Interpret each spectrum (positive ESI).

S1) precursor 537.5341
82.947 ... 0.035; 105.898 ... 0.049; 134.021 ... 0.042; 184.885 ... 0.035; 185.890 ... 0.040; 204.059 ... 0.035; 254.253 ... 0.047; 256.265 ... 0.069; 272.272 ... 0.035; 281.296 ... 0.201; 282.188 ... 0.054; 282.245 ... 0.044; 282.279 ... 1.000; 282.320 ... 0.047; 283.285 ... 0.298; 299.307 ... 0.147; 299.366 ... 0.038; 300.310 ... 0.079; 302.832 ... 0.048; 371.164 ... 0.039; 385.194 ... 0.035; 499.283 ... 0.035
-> Likely formula C34H68N2O2 ([M+H]+, ion C34H69N2O2+). This scan alone may not settle the call. (p = 0.76). Eluted at 10.6 min.
Peak assignments: 299.307: C18H39N2O+; 282.279: C18H36NO+; 281.296: C18H37N2+
Ranked candidates for C34H68N2O2 [M+H]+: N-[2-(hexadecanoylamino)ethyl]hexadecanamide, CCCCCCCCCCCCCCCC(=O)NCCNC(=O)CCCCCCCCCCCCCCC, p=0.31; 2-hexyl-N-[2-(2-hexyldecanoylamino)ethyl]decanamide, CCCCCCCCC(CCCCCC)C(=O)NCCNC(=O)C(CCCCCC)CCCCCCCC, p=0.04; something else, p=0.65

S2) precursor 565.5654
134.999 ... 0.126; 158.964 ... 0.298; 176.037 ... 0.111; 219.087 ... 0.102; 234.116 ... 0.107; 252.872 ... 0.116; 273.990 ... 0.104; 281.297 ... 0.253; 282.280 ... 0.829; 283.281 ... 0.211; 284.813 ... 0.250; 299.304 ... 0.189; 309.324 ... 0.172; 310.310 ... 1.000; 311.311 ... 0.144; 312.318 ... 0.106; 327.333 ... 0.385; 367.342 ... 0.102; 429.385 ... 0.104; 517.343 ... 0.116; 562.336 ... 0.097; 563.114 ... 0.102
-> Ion formula probably C36H73N2O2+. (p = 0.57). Eluted at 10.5 min.
Peak assignments: 327.333: C20H43N2O+; 310.310: C20H40NO+; 309.324: C20H41N2+; 299.304: C18H39N2O+; 282.280: C18H36NO+
Ranked candidates for C36H72N2O2 [M+H]+: N-[2-(hexadecanoylamino)ethyl]octadecanamide, CCCCCCCCCCCCCCCCCC(=O)NCCNC(=O)CCCCCCCCCCCCCCC, p=0.37; N-[4-(hexadecanoylamino)butyl]hexadecanamide, CCCCCCCCCCCCCCCC(=O)NCCCCNC(=O)CCCCCCCCCCCCCCC, p=0.06; something else, p=0.57

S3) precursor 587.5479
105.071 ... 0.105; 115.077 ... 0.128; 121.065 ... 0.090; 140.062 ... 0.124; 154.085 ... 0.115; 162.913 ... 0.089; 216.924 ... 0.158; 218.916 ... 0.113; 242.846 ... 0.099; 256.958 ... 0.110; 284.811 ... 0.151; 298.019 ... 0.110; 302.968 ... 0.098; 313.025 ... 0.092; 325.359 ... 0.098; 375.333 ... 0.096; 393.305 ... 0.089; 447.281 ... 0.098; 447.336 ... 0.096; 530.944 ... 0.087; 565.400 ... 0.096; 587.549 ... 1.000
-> Ion formula probably C36H72N2NaO2+. This ion alone may not settle the call. Eluted at 10.3 min.

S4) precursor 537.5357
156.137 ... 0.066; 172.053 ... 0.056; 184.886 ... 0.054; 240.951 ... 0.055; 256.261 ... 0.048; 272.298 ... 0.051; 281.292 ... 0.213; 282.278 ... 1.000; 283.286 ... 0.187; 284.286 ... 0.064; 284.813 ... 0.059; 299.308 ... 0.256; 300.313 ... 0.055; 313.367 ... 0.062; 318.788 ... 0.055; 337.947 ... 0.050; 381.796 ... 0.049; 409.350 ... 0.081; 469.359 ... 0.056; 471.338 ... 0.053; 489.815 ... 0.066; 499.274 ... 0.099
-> Likely formula C34H68N2O2 ([M+H]+, ion C34H69N2O2+). (p = 0.76). Eluted at 10.5 min.
Peak assignments: 282.278: C18H36NO+; 281.292: C18H37N2+; 256.261: C16H34NO+; 156.137: C9H18NO+
Ranked candidates for C34H68N2O2 [M+H]+: N-[2-(hexadecanoylamino)ethyl]hexadecanamide, CCCCCCCCCCCCCCCC(=O)NCCNC(=O)CCCCCCCCCCCCCCC, p=0.29; 2-hexyl-N-[2-(2-hexyldecanoylamino)ethyl]decanamide, CCCCCCCCC(CCCCCC)C(=O)NCCNC(=O)C(CCCCCC)CCCCCCCC, p=0.04; something else, p=0.67

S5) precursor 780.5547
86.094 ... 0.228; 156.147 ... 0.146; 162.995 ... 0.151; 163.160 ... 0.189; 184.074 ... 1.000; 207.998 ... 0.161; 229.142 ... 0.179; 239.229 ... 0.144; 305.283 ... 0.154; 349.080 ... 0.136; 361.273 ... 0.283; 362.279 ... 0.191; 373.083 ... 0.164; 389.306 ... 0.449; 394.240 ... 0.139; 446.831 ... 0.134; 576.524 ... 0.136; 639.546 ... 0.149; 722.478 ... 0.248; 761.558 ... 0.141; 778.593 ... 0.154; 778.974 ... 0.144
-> Likely the lipid PC 36:5 (C44H78NO8P, [M+H]+). (p = 0.74). Eluted at 9.8 min.
Peak assignments: 722.478: C40H69NO8P+ (C4H10 lost); 639.546: C39H76O4P+ (C5H3NO4 lost); 362.279: C19H41NO3P+; 361.273: C23H37O3+; 349.080: C17H18O6P+; 305.283: C21H37O+; 229.142: C12H21O4+

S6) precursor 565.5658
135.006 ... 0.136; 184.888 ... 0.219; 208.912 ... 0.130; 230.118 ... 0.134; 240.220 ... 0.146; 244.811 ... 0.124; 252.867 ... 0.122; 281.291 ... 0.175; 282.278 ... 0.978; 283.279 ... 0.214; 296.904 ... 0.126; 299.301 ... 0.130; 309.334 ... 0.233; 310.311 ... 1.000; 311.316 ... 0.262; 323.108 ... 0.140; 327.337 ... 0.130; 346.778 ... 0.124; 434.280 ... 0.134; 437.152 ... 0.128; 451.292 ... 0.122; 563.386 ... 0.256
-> Ion formula probably C36H73N2O2+. Eluted at 10.4 min.

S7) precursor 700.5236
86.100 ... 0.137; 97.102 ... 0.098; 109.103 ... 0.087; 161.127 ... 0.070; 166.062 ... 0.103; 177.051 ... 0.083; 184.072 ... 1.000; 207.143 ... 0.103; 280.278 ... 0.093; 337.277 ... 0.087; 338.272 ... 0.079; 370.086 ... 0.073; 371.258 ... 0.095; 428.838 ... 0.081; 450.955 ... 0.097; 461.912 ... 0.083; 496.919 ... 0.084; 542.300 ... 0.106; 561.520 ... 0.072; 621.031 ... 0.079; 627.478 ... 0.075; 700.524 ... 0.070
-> Ion formula probably C39H75NO7P+. This scan alone may not settle the call. (p = 0.86). Eluted at 8.3 min.
Peak assignments: 700.524: precursor; 561.520: C37H69O3+ (C2H6NO4P lost); 184.072: C5H15NO4P+; 166.062: C5H13NO3P+; 97.102: C7H13+

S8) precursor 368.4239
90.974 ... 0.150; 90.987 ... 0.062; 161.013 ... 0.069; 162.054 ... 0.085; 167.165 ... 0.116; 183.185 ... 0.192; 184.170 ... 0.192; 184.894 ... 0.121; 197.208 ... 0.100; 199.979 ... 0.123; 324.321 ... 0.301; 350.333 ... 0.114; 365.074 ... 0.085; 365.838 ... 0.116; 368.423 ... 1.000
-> Ion formula probably C25H54N+. This scan alone may not settle the call. Much of the strong signal is not assigned to this ion. Eluted at 10.5 min.

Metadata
Acquired on: maXis
Sample: run type: blank
Study: CF Strains Todd Hewitt Agar
Tags: Cystic fibrosis, bacterial isolates
MassIVE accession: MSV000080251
